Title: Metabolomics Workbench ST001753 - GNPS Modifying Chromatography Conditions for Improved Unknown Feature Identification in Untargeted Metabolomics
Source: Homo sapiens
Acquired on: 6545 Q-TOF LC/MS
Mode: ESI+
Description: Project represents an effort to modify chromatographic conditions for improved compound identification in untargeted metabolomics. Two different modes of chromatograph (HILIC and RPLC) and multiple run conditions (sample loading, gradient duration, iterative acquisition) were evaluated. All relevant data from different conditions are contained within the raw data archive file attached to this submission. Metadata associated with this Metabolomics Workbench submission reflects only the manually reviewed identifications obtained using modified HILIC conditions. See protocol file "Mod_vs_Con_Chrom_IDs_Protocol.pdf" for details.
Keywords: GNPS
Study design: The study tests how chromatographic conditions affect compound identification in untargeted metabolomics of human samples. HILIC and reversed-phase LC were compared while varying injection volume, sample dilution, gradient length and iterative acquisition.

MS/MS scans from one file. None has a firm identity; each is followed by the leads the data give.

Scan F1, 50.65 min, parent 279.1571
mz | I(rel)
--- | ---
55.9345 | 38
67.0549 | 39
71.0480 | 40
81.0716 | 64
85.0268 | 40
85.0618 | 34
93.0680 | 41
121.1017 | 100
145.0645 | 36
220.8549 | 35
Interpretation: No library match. No confident formula. Low-mass fragments fit 121.1017 C9H13+, 67.0549 C5H7+.

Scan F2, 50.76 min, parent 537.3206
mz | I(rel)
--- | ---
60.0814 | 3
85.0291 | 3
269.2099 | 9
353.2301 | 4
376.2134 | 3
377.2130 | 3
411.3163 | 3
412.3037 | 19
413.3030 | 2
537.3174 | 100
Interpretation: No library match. No confident formula. Low-mass fragments fit 85.0291 C4H5O2+, 60.0814 C3H10N+.

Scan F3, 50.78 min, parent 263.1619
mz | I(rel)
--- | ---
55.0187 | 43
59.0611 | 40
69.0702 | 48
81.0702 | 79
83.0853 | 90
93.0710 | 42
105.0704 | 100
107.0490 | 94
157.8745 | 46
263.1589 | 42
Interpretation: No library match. No confident formula. Low-mass fragments fit 83.0853 C6H11+, 81.0702 C6H9+, 69.0702 C5H9+, 59.0611 C2H7N2+, 55.0187 C3H3O+.

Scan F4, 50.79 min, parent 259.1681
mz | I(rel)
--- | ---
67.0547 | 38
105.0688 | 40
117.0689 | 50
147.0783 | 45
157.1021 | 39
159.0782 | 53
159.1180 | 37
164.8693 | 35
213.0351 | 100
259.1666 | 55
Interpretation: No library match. No confident formula. Low-mass fragments fit 157.1021 C12H13+, 67.0547 C5H7+.

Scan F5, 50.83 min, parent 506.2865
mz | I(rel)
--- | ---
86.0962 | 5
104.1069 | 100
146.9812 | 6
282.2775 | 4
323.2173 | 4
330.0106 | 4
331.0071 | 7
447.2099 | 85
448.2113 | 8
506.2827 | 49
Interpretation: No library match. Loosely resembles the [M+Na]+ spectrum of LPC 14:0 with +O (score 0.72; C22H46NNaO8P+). No confident formula. Mass differences fit C3H9N to 447.2099. Low-mass fragments fit 104.1069 C5H14NO+.

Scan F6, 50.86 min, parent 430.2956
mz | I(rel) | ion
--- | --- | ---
76.0399 | 40 | C2H6NO2+
100.1121 | 23 | C6H14N+
109.1011 | 21 | C8H13+
158.0828 | 46 | 
185.1315 | 35 | C14H17+
199.1435 | 22 | 
309.2564 | 35 | C23H33+
319.2391 | 59 | C24H31+
337.2515 | 38 | C24H33O+ (C2H7NO3 lost)
412.2820 | 100 | C26H38NO3+ (H2O lost)
Interpretation: [M+H-2H2O]+ of C26H43NO6; a weak lead is glycohyocholic acid, CC(CCC(=O)NCC(=O)O)C1CCC2C3C(O)C(O)C4CC(O)CCC4(C)C3CCC12C or something close to it. Likely class: Steroids and steroid derivatives.

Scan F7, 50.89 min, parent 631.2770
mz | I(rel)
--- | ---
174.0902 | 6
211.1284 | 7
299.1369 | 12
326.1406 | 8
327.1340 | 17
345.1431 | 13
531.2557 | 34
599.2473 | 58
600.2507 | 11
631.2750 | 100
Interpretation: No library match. No confident formula. Mass differences fit CH4O to 599.2473.

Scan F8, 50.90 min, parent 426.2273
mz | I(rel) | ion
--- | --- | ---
109.1005 | 3 | 
124.0393 | 100 | C6H6NO2+
175.1104 | 3 | 
239.1751 | 6 | 
285.1855 | 12 | C19H25O2+
349.1542 | 3 | 
426.2261 | 14 | C25H32NO5+ (precursor)
Interpretation: Ion formula probably C25H32NO5+.

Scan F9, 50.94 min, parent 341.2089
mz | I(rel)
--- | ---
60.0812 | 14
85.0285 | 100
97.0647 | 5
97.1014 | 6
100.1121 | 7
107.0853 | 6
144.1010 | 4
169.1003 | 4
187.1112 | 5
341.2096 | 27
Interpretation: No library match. No confident formula. Low-mass fragments fit 107.0853 C8H11+, 100.1121 C6H14N+, 97.1014 C7H13+, 85.0285 C4H5O2+, 60.0812 C3H10N+.

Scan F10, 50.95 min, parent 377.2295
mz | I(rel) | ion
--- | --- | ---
46.0659 | 12 | 
131.0854 | 7 | C10H11+
147.0793 | 11 | C10H11O+
211.1089 | 7 | 
293.0729 | 8 | 
295.0639 | 8 | 
309.1163 | 9 | 
315.1918 | 19 | C18H28NaO3+ (C2H6O2 lost)
359.2159 | 78 | C20H32NaO4+ (H2O lost)
377.2278 | 100 | C20H34NaO5+ (precursor)
Interpretation: Ion formula probably C20H34NaO5+.
Candidates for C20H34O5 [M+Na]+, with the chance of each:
- dinoprost, CCCCCC(O)C=CC1C(O)CC(O)C1CC=CCCCC(=O)O 0.10
- 6-beta-Prostaglandin I1, CCCCCC(O)C=CC1C(O)CC2OC(CCCCC(=O)O)CC21 0.04
- not listed 0.86

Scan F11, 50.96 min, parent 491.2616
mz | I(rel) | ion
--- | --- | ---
89.0586 | 5 | C4H9O2+
104.0532 | 4 | 
162.9976 | 4 | 
175.1480 | 5 | C13H19+
181.0096 | 10 | C6H6NaO5+
199.0200 | 54 | C6H8NaO6+
217.0328 | 4 | 
308.0766 | 4 | 
459.5523 | 4 | 
491.2606 | 100 | C25H40NaO8+ (precursor)
Interpretation: Likely formula C25H40O8 ([M+Na]+, ion C25H40NaO8+).
Candidates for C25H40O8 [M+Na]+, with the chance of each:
- Androstanediol glucuronide, CC12CCC3C(CCC4CC(OC5OC(C(=O)O)C(O)C(O)C5O)CCC43C)C1CCC2O 0.05
- 3alpha-hydroxy-5alpha-androstane 17-O-(beta-glucuronate), CC12CCC(O)CC1CCC1C2CCC2(C)C(OC3OC(C(=O)O)C(O)C(O)C3O)CCC12 0.05
- not listed 0.90

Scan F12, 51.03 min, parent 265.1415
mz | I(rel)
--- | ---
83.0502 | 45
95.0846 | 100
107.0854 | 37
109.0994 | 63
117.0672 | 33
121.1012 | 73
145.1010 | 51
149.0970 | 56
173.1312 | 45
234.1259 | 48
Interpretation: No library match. No confident formula. Low-mass fragments fit 145.1010 C11H13+, 121.1012 C9H13+, 107.0854 C8H11+, 83.0502 C5H7O+.

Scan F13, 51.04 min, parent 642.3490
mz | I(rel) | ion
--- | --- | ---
76.0399 | 6 | C2H6NO2+
104.1054 | 7 | 
337.2493 | 6 | C24H33O+
355.2621 | 9 | C24H35O2+
400.2853 | 11 | C25H38NO3+
412.2828 | 46 | C26H38NO3+
430.2926 | 100 | C26H40NO4+
431.2992 | 19 | C23H43O7+
448.3030 | 28 | C26H42NO5+
466.3136 | 15 | C26H44NO6+
Interpretation: [M+H]+ of C32H51NO12; a weak lead is CC(CCC(=O)NCC(=O)O)C1CCC2C3C(O)CC4CC(OC5OC(C(=O)O)C(O)C(O)C5O)CCC4(C)C3CC(O)C12C or something close to it. Likely class: Steroids and steroid derivatives.
Candidates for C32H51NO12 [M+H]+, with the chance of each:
- CC(CCC(=O)NCC(=O)O)C1CCC2C3C(O)CC4CC(OC5OC(C(=O)O)C(O)C(O)C5O)CCC4(C)C3CC(O)C12C 0.17
- CC(CCC(=O)NCC(=O)O)C1CCC2C3CCC4CC(OC5OC(C(=O)O)C(O)C(O)C5O)CC(O)C4(C)C3CC(O)C12C 0.08
- CC(CCC(=O)NCC(=O)O)C1CCC2C3C(O)C(OC4OC(C(=O)O)C(O)C(O)C4O)C4CC(O)CCC4(C)C3CCC12C (in silico) 0.03
- not listed 0.72

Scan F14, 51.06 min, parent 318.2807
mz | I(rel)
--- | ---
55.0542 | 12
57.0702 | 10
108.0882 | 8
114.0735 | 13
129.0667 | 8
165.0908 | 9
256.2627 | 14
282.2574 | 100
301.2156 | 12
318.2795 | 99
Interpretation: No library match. No confident formula. Mass differences fit 2 H2O to 282.2574. Low-mass fragments fit 57.0702 C4H9+, 55.0542 C4H7+.

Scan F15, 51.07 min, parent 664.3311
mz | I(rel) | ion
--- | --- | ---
72.0813 | 7 | C4H10N+
86.0963 | 16 | C5H12N+
110.0705 | 5 | 
182.1017 | 4 | C6H16NO5+
203.1201 | 4 | 
470.2828 | 7 | 
488.2962 | 39 | C26H43NNaO6+
489.2928 | 5 | 
609.3422 | 4 | 
664.3290 | 100 | C32H51NNaO12+ (precursor)
Interpretation: [M+Na]+ of C32H51NO12; a weak lead is CC(CCC(=O)NCC(=O)O)C1CCC2C3C(O)CC4CC(OC5OC(C(=O)O)C(O)C(O)C5O)CCC4(C)C3CC(O)C12C or something close to it. Likely class: Steroids and steroid derivatives. Another ion of the same compound would help confirm this.

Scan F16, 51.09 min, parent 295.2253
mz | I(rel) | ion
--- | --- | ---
43.0553 | 79 | C3H7+
57.0698 | 70 | C4H9+
69.0340 | 69 | C4H5O+
71.0851 | 59 | C5H11+
97.0639 | 46 | C6H9O+
97.0997 | 88 | 
99.0434 | 59 | C5H7O2+
107.0863 | 100 | C8H11+
119.0846 | 73 | C9H11+
183.0091 | 51 | 
Interpretation: Ion formula probably C18H31O3+.

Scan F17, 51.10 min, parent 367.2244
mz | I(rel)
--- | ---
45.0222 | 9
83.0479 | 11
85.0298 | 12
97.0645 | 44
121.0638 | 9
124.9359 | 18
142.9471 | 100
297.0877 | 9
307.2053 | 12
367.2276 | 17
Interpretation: Ion formula probably C22H32NaO3+. Some main peaks are unassigned, so the spectrum may be mixed.

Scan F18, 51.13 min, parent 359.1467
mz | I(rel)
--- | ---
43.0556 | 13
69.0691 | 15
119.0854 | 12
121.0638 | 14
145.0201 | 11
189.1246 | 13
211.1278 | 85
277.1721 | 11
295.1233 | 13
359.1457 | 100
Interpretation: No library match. No confident formula. Low-mass fragments fit 119.0854 C9H11+, 69.0691 C5H9+.

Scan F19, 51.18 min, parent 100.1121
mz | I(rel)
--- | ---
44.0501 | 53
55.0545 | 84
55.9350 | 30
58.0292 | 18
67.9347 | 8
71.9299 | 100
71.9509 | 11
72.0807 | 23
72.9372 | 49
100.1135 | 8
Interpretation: Likely formula C6H13N ([M+H]+, ion C6H14N+). Some main peaks are unassigned, so the spectrum may be mixed.

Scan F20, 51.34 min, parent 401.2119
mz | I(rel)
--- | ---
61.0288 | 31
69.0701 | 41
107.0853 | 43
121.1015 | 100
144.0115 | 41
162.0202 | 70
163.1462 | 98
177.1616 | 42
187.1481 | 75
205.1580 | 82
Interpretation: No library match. No confident formula. Low-mass fragments fit 121.1015 C9H13+, 107.0853 C8H11+, 69.0701 C5H9+, 61.0288 C2H5O2+.

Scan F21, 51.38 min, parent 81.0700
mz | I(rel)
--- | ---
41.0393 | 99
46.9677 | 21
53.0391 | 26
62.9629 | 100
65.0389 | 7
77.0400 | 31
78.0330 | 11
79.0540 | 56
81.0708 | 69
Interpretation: Ion formula probably C6H9+.

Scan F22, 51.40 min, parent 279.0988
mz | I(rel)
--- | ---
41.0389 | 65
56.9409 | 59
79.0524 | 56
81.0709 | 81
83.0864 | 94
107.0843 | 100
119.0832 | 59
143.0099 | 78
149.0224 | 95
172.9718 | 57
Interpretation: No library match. No confident formula. Low-mass fragments fit 83.0864 C6H11+, 81.0709 C6H9+, 41.0389 C3H5+.

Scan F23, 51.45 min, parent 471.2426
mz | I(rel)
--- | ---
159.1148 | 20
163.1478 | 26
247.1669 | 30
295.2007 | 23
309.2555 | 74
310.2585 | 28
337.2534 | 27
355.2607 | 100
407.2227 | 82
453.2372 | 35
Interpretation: Ion formula probably C24H39O7S+.

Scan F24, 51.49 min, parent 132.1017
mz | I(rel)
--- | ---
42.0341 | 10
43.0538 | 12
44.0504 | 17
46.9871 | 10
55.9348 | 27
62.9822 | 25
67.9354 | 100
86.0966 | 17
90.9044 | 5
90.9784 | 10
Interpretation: Ion formula probably C6H14NO2+. This spectrum alone may not be enough to confirm it. Some main peaks are unassigned, so the spectrum may be mixed.

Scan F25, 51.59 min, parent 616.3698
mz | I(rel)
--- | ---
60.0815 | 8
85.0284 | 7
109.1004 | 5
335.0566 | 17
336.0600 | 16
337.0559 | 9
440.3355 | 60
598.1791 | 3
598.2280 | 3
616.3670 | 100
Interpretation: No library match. Tentative formulas, best first: C31H54NO11+ (84% of fragment height). Mass differences fit C6H8O6 to 440.3355. Low-mass fragments fit 85.0284 C4H5O2+, 60.0815 C3H10N+.

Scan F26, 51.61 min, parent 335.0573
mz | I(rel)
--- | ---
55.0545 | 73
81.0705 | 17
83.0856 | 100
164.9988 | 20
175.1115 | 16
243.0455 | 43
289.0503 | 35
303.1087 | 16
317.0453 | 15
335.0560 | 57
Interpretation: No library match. Tentative formulas, best first: C14H16NaO6S+ (90% of fragment height). Mass differences fit H2O to 317.0453, CH2O2 to 289.0503. Low-mass fragments fit 83.0856 C6H11+, 81.0705 C6H9+, 55.0545 C4H7+.

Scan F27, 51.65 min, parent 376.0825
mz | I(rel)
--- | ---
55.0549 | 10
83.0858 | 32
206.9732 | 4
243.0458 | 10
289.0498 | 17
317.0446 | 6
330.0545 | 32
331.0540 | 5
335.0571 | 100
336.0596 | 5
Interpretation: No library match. Tentative formulas, best first: C16H19NNaO6S+ (90% of fragment height). Low-mass fragments fit 83.0858 C6H11+, 55.0549 C4H7+.

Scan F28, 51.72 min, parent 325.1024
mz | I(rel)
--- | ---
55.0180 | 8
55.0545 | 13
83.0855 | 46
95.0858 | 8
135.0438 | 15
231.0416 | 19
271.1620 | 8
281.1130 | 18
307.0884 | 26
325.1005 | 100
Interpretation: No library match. No confident formula. Mass differences fit CO2 to 281.1130. Low-mass fragments fit 95.0858 C7H11+, 83.0855 C6H11+, 55.0545 C4H7+, 55.0180 C3H3O+.

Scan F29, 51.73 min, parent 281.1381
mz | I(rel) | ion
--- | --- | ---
55.0546 | 58 | C4H7+
57.0699 | 8 | C4H9+
73.0646 | 5 | C4H9O+
83.0855 | 100 | C6H11+
95.0855 | 4 | 
129.0910 | 7 | C7H13O2+
135.0435 | 23 | C8H7O2+
Interpretation: [M+H]+ of C15H20O5; best candidate, uncertain: 3-(4-carboxy-4-methylpentoxy)-4-methylbenzoic acid, Cc1ccc(C(=O)O)cc1OCCCC(C)(C)C(=O)O. Likely class: Benzene and substituted derivatives.
Candidates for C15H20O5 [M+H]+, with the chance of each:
- 3-(4-carboxy-4-methylpentoxy)-4-methylbenzoic acid, Cc1ccc(C(=O)O)cc1OCCCC(C)(C)C(=O)O 0.67
- not listed 0.33

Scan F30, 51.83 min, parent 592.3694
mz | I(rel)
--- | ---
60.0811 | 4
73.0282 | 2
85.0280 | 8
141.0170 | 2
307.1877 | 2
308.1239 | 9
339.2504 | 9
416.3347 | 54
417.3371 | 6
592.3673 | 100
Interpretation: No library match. No confident formula. Mass differences fit C6H8O6 to 416.3347. Low-mass fragments fit 85.0280 C4H5O2+, 60.0811 C3H10N+.

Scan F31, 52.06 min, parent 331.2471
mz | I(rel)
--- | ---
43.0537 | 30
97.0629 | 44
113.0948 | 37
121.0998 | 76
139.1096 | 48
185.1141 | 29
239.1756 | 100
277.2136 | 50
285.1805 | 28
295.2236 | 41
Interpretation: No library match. No confident formula. Mass differences fit 2 H2O to 295.2236, 3 H2O to 277.2136. Low-mass fragments fit 43.0537 C3H7+.

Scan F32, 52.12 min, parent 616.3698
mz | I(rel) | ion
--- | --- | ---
81.0686 | 2 | C6H9+
85.0278 | 4 | C4H5O2+
144.1015 | 2 | C7H14NO2+
299.1335 | 2 | C11H23O9+
315.1299 | 1 | 
422.3201 | 3 | 
427.1453 | 2 | 
440.3336 | 24 | C25H46NO5+
441.3363 | 2 | 
616.3670 | 100 | C31H54NO11+ (precursor)
Interpretation: Ion formula probably C31H54NO11+.

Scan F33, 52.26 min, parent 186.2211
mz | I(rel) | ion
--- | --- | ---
41.0394 | 16 | C3H5+
42.0353 | 5 | 
57.0704 | 28 | C4H9+
74.0966 | 21 | C4H12N+
130.1580 | 52 | C8H20N+ (C4H8 lost)
138.9789 | 4 | 
140.1425 | 4 | 
154.0733 | 5 | 
170.0680 | 4 | 
186.2201 | 100 | C12H28N+ (precursor)
Interpretation: Ion formula probably C12H28N+. This spectrum alone may not be enough to confirm it.

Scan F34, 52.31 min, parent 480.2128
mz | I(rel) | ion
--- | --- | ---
120.0803 | 9 | C8H10N+
148.0750 | 52 | C9H10NO+
255.1116 | 3 | 
273.1221 | 15 | C15H17N2O3+
315.1315 | 12 | C17H19N2O4+
333.1429 | 100 | C17H21N2O5+
334.1433 | 6 | 
345.1436 | 10 | C18H21N2O5+
462.1963 | 3 | 
480.2087 | 8 | C26H30N3O6+ (precursor)
Interpretation: Ion formula probably C26H30N3O6+.
